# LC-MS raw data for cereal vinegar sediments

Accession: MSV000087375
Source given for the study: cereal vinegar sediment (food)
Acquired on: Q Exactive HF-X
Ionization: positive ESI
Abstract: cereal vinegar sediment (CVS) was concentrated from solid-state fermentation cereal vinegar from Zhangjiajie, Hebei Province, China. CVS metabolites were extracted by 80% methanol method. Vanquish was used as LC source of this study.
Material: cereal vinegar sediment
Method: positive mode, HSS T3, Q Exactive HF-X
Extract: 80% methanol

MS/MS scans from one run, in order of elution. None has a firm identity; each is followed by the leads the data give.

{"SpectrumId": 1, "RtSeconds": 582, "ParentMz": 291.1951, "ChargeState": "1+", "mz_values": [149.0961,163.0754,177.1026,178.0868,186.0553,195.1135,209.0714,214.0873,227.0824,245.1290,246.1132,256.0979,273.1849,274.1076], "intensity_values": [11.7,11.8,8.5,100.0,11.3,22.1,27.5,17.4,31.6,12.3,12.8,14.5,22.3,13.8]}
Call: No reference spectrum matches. No formula scored well. Mass differences fit H2O to 273.1849.

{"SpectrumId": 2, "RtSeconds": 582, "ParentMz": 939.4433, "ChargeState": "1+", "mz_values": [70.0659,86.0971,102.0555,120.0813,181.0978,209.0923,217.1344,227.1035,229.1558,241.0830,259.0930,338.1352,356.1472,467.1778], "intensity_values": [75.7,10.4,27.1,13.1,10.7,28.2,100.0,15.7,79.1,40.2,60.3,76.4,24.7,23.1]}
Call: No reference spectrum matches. No formula scored well. Low-mass fragments fit 120.0813 C8H10N+, 102.0555 C4H8NO2+, 86.0971 C5H12N+, 70.0659 C4H8N+. Commonly read as 70.0659 (proline immonium), though other structures fit.

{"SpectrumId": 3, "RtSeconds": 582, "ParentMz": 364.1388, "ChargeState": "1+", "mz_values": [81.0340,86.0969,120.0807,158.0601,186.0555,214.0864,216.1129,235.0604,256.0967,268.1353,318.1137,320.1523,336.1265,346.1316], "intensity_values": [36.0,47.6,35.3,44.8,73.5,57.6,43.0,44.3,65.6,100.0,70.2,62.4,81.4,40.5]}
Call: Likely formula C18H21NO7 ([M+H]+, ion C18H22NO7+). A better scan would help confirm this. Confidence 0.73.
Peak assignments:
m/z 81.0340 C5H5O+
m/z 86.0969 C5H12N+
m/z 120.0807 C8H10N+
m/z 158.0601 C10H8NO+
m/z 186.0555 C11H8NO2+ (C7H14O5 lost)
m/z 214.0864 C13H12NO2+ (C5H10O5 lost)
m/z 235.0604 C12H11O5+ (C6H11NO2 lost)
m/z 268.1353 C17H18NO2+ (CH4O5 lost)

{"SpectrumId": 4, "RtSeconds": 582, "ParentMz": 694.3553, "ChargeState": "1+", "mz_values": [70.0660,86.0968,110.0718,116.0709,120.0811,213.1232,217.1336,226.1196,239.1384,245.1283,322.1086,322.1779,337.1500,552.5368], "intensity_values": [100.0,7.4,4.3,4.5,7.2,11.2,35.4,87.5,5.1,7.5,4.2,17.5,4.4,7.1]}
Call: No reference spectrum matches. No formula scored well. Low-mass fragments fit 120.0811 C8H10N+, 86.0968 C5H12N+, 70.0660 C4H8N+. Commonly read as 70.0660 (proline immonium), though other structures fit.

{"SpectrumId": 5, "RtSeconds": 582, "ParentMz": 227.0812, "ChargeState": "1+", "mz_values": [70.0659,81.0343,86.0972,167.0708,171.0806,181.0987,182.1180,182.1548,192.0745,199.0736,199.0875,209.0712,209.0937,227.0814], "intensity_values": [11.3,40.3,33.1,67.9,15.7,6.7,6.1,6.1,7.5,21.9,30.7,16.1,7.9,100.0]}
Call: Ion formula probably C13H11N2O2+. A better scan would help confirm this.

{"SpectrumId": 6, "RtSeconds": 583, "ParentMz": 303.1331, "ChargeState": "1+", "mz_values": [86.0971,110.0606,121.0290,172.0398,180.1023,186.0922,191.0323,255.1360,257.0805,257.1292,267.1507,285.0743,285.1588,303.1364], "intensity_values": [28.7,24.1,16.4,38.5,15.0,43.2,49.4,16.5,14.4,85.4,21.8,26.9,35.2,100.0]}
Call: Ion formula probably C16H19N2O4+. A better scan would help confirm this. Confidence 0.67.
Peak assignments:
m/z 86.0971 C5H12N+
m/z 110.0606 C6H8NO+ (C10H11NO3 lost)
m/z 121.0290 C7H5O2+ (C9H14N2O2 lost)
m/z 172.0398 C10H6NO2+ (C6H13NO2 lost)
m/z 180.1023 C10H14NO2+ (C6H5NO2 lost)
m/z 186.0922 C12H12NO+ (C4H7NO3 lost)
m/z 257.1292 C15H17N2O2+ (CH2O2 lost)
m/z 303.1364 C16H19N2O4+ (precursor)

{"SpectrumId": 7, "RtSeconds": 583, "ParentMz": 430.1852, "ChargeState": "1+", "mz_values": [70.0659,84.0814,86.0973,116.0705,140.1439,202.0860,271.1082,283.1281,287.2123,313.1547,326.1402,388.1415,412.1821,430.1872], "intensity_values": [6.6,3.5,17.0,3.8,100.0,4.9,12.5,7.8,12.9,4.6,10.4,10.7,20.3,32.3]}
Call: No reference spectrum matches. No formula scored well. Low-mass fragments fit 140.1439 C9H18N+, 86.0973 C5H12N+, 70.0659 C4H8N+. Commonly read as 86.0973 (leucine or isoleucine immonium), though other structures fit.

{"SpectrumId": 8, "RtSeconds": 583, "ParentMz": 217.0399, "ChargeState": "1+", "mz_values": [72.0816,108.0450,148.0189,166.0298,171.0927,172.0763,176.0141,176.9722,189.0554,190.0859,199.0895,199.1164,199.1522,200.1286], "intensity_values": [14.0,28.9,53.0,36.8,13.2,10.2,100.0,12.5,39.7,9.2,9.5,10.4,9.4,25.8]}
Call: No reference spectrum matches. No formula scored well. Low-mass fragments fit 108.0450 C6H6NO+.

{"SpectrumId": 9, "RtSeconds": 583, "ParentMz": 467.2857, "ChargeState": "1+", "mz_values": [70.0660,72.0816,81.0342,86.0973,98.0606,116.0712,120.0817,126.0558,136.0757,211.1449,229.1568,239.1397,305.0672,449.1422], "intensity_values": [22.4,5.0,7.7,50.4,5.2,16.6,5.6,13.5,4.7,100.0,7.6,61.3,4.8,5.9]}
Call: Ion formula probably C23H39N4O6+. Confidence 0.63.
Peak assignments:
m/z 70.0660 C4H8N+
m/z 72.0816 C4H10N+
m/z 81.0342 C5H5O+
m/z 86.0973 C5H12N+
m/z 98.0606 C5H8NO+
m/z 116.0712 C5H10NO2+
m/z 120.0817 C8H10N+
m/z 126.0558 C6H8NO2+
m/z 136.0757 C8H10NO+
m/z 211.1449 C11H19N2O2+
m/z 239.1397 C12H19N2O3+

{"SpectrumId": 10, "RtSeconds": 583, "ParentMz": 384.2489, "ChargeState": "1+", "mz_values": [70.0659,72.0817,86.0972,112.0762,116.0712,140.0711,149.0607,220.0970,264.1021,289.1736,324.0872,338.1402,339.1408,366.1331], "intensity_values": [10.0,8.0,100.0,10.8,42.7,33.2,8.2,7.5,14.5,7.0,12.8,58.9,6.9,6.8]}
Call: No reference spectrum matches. No formula scored well. Low-mass fragments fit 140.0711 C7H10NO2+, 116.0712 C5H10NO2+, 112.0762 C6H10NO+, 86.0972 C5H12N+, 72.0817 C4H10N+, 70.0659 C4H8N+. Commonly read as 86.0972 (leucine or isoleucine immonium), though other structures fit.

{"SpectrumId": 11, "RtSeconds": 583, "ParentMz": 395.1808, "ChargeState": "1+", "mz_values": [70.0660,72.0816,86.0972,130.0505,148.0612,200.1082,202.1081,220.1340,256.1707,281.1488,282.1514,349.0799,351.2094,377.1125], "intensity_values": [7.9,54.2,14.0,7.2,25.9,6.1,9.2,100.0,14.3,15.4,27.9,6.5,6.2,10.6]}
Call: Ion formula probably C19H27N2O7+. This ion alone may not settle the call. Confidence 0.53.
Peak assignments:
m/z 70.0660 C4H8N+
m/z 72.0816 C4H10N+
m/z 86.0972 C5H12N+
m/z 130.0505 C5H8NO3+
m/z 148.0612 C5H10NO4+
m/z 200.1082 C13H14NO+ (C6H13NO6 lost)
m/z 202.1081 C9H16NO4+ (C10H11NO3 lost)
m/z 220.1340 C13H18NO2+ (C6H9NO5 lost)
m/z 256.1707 C17H22NO+ (C2H5NO6 lost)

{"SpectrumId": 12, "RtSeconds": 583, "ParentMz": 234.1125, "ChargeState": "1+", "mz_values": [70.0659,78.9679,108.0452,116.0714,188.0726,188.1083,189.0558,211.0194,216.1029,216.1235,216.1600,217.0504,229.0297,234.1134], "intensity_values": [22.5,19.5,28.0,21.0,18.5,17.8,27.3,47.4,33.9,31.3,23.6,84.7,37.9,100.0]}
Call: Ion formula C13H16NO3+; adduct and structure open. A better scan would help confirm this. Confidence 0.96.
Peak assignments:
m/z 70.0659 C4H8N+ (C9H8O3 lost)
m/z 108.0452 C6H6NO+ (C7H10O2 lost)
m/z 116.0714 C5H10NO2+ (C8H6O lost)
m/z 188.1083 C12H14NO+ (CH2O2 lost)
m/z 189.0558 C11H9O3+ (C2H7N lost)
m/z 216.1029 C13H14NO2+ (H2O lost)
m/z 234.1134 C13H16NO3+ (precursor)

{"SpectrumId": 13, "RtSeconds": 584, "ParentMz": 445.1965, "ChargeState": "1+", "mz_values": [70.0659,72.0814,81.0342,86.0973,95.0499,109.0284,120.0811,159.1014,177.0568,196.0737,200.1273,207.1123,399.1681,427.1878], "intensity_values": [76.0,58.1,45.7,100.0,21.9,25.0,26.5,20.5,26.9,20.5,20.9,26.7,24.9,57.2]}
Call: Ion formula probably C23H29N2O7+. Confidence 0.57.
Candidates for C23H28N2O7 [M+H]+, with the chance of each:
0.13 COc1ccc2c3c1OC(OC)C(=O)N3C1(O)C3OC(C)C4C(=O)C21CCN(C)CCC43
0.87 not listed
Peak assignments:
m/z 70.0659 C4H8N+
m/z 72.0814 C4H10N+
m/z 81.0342 C5H5O+
m/z 86.0973 C5H12N+
m/z 95.0499 C6H7O+
m/z 109.0284 C6H5O2+
m/z 120.0811 C8H10N+
m/z 159.1014 C8H15O3+
m/z 196.0737 C10H12O4+•
m/z 399.1681 C22H25NO6+•
m/z 427.1878 C23H27N2O6+ (H2O lost)

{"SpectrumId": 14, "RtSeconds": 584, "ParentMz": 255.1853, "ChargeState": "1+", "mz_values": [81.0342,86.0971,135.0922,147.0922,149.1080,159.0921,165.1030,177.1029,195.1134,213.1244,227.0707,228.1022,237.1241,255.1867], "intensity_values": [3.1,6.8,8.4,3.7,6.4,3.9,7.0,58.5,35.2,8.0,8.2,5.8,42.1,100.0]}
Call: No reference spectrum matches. No formula scored well. Low-mass fragments fit 159.0921 C10H11N2+, 149.1080 C9H13N2+, 147.0922 C9H11N2+, 135.0922 C8H11N2+, 86.0971 C5H12N+.

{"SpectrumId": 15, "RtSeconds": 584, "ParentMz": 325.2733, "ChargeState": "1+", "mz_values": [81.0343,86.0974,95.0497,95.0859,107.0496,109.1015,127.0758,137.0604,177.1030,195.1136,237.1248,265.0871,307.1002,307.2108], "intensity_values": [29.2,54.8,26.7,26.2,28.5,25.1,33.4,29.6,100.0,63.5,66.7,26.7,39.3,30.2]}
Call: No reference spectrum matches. No formula scored well. Low-mass fragments fit 127.0758 C7H11O2+, 109.1015 C8H13+, 107.0496 C7H7O+, 95.0859 C7H11+, 95.0497 C6H7O+, 81.0343 C5H5O+.

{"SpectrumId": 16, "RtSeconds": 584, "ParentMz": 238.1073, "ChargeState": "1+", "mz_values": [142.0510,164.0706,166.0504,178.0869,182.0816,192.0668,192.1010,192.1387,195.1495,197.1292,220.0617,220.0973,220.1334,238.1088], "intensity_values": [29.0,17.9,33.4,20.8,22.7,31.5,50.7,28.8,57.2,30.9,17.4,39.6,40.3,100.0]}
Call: Ion formula probably C12H16NO4+. Confidence 0.77.
Peak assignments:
m/z 142.0510 C6H8NO3+ (C6H8O lost)
m/z 164.0706 C9H10NO2+ (C3H6O2 lost)
m/z 166.0504 C8H8NO3+ (C4H8O lost)
m/z 178.0869 C10H12NO2+ (C2H4O2 lost)
m/z 182.0816 C9H12NO3+ (C3H4O lost)
m/z 192.0668 C10H10NO3+ (C2H6O lost)
m/z 220.0973 C12H14NO3+ (H2O lost)
m/z 238.1088 C12H16NO4+ (precursor)

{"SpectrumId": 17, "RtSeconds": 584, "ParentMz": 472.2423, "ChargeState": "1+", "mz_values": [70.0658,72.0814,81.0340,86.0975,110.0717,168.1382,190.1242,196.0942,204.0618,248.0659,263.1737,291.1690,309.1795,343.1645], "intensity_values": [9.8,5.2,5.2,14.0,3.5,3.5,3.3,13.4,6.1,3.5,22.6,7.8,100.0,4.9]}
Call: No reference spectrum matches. No formula scored well. Low-mass fragments fit 81.0340 C5H5O+, 72.0814 C4H10N+, 70.0658 C4H8N+.

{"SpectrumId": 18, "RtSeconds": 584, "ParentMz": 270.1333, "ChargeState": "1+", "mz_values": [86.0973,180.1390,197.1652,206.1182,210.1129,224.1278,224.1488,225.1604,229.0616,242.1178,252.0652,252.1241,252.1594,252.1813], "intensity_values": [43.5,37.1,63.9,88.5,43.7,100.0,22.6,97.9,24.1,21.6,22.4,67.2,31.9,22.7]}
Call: Likely formula C13H19NO5 ([M+H]+, ion C13H20NO5+).

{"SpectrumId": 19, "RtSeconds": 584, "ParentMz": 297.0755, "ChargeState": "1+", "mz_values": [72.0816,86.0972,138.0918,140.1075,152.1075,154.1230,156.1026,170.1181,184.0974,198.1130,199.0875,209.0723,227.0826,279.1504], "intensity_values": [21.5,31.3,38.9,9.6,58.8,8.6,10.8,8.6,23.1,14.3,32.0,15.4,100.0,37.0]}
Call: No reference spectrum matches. No formula scored well. Low-mass fragments fit 156.1026 C8H14NO2+, 152.1075 C9H14NO+, 140.1075 C8H14NO+, 138.0918 C8H12NO+, 86.0972 C5H12N+, 72.0816 C4H10N+. Commonly read as 86.0972 (leucine or isoleucine immonium), though other structures fit.

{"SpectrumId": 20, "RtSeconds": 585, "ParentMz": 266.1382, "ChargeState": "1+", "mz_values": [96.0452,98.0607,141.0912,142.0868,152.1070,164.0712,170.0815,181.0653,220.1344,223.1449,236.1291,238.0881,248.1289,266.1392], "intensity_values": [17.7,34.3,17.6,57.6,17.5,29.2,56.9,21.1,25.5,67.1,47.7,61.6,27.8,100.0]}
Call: Ion formula C14H20NO4+; adduct and structure open. Confidence 1.00.
Peak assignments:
m/z 96.0452 C5H6NO+ (C9H14O3 lost)
m/z 98.0607 C5H8NO+ (C9H12O3 lost)
m/z 141.0912 C8H13O2+ (C6H7NO2 lost)
m/z 142.0868 C7H12NO2+ (C7H8O2 lost)
m/z 152.1070 C9H14NO+ (C5H6O3 lost)
m/z 164.0712 C9H10NO2+ (C5H10O2 lost)
m/z 170.0815 C8H12NO3+ (C6H8O lost)
m/z 181.0653 C13H9O+ (CH11NO3 lost)
m/z 220.1344 C13H18NO2+ (CH2O2 lost)
m/z 236.1291 C13H18NO3+ (CH2O lost)
m/z 248.1289 C14H18NO3+ (H2O lost)
m/z 266.1392 C14H20NO4+ (precursor)

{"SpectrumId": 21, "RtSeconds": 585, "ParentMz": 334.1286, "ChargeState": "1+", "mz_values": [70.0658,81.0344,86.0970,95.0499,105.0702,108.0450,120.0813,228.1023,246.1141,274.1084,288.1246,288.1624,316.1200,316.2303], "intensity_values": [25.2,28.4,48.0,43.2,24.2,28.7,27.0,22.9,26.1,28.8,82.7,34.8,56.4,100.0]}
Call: Ion formula probably C17H20NO6+. Confidence 0.80.
Peak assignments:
m/z 70.0658 C4H8N+
m/z 81.0344 C5H5O+
m/z 86.0970 C5H12N+
m/z 95.0499 C6H7O+
m/z 105.0702 C8H9+
m/z 108.0450 C6H6NO+
m/z 120.0813 C8H10N+
m/z 228.1023 C14H14NO2+ (C3H6O4 lost)
m/z 246.1141 C14H16NO3+ (C3H4O3 lost)
m/z 274.1084 C15H16NO4+ (C2H4O2 lost)
m/z 288.1246 C16H18NO4+ (CH2O2 lost)
m/z 316.1200 C17H18NO5+ (H2O lost)

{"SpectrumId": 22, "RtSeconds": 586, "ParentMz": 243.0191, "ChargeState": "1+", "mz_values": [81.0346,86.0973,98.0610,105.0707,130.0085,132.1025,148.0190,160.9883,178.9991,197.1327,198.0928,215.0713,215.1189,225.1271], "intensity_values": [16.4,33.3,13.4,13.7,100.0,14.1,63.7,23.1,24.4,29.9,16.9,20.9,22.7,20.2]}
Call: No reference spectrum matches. No formula scored well.

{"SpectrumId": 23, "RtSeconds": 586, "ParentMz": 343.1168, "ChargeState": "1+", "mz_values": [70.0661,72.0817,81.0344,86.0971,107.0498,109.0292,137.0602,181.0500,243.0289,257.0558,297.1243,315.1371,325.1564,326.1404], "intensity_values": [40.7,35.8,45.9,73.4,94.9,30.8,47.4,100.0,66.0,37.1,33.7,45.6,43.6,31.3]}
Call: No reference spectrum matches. No formula scored well. Low-mass fragments fit 109.0292 C6H5O2+, 107.0498 C7H7O+, 86.0971 C5H12N+. Commonly read as 86.0971 (leucine or isoleucine immonium), though other structures fit.

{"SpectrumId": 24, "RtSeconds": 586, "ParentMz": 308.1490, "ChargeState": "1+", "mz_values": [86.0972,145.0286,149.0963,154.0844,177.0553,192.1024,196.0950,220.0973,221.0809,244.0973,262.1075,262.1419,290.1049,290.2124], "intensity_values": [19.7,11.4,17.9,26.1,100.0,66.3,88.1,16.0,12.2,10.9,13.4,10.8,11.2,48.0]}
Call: Likely formula C16H21NO5 ([M+H]+, ion C16H22NO5+). Confidence 0.72.
Peak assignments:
m/z 86.0972 C5H12N+
m/z 145.0286 C9H5O2+ (C7H17NO3 lost)
m/z 149.0963 C10H13O+ (C6H9NO4 lost)
m/z 177.0553 C10H9O3+ (C6H13NO2 lost)
m/z 192.1024 C11H14NO2+ (C5H8O3 lost)
m/z 220.0973 C12H14NO3+ (C4H8O2 lost)
m/z 221.0809 C12H13O4+ (C4H9NO lost)
m/z 244.0973 C14H14NO3+ (C2H8O2 lost)

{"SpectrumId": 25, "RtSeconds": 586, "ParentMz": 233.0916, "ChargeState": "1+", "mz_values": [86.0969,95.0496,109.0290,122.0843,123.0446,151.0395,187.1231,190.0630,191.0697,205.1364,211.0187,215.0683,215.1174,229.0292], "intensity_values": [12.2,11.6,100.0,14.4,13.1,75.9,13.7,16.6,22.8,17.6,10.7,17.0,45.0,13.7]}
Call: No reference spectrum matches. No formula scored well. Low-mass fragments fit 123.0446 C7H7O2+, 109.0290 C6H5O2+, 95.0496 C6H7O+, 86.0969 C5H12N+.

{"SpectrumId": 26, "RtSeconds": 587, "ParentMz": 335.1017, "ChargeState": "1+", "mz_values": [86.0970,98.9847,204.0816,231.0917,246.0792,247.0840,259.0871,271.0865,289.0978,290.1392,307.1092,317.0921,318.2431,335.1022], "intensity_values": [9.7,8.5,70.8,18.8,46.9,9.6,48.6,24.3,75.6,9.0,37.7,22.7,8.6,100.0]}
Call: Likely formula C19H14N2O4 ([M+H]+, ion C19H15N2O4+). Confidence 0.72.
Peak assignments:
m/z 204.0816 C15H10N+ (C4H5NO4 lost)
m/z 246.0792 C16H10N2O+•
m/z 259.0871 C17H11N2O+ (C2H4O3 lost)
m/z 289.0978 C18H13N2O2+ (CH2O2 lost)
m/z 307.1092 C18H15N2O3+ (CO lost)
m/z 335.1022 C19H15N2O4+ (precursor)

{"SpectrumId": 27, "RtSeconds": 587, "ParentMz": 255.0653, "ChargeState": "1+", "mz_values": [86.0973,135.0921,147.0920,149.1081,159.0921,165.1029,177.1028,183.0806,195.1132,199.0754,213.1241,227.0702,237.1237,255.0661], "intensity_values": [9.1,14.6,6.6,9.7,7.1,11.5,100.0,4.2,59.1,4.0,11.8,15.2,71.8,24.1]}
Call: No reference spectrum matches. No formula scored well. Low-mass fragments fit 147.0920 C9H11N2+, 135.0921 C8H11N2+, 86.0973 C5H12N+.

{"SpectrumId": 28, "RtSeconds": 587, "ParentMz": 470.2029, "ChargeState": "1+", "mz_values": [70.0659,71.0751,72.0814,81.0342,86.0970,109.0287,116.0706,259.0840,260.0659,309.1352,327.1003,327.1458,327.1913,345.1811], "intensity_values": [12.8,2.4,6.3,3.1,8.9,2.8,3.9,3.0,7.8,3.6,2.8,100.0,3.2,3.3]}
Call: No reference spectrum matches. No formula scored well. Low-mass fragments fit 86.0970 C5H12N+, 72.0814 C4H10N+, 70.0659 C4H8N+.

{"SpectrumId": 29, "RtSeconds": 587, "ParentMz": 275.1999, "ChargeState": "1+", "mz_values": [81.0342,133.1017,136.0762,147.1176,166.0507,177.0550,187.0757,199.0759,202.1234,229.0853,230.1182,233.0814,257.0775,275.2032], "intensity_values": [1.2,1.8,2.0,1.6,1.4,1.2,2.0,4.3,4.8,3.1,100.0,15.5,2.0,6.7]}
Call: Ion formula probably C18H27O2+. A better scan would help confirm this. Some main peaks are unassigned, so the spectrum may be mixed.
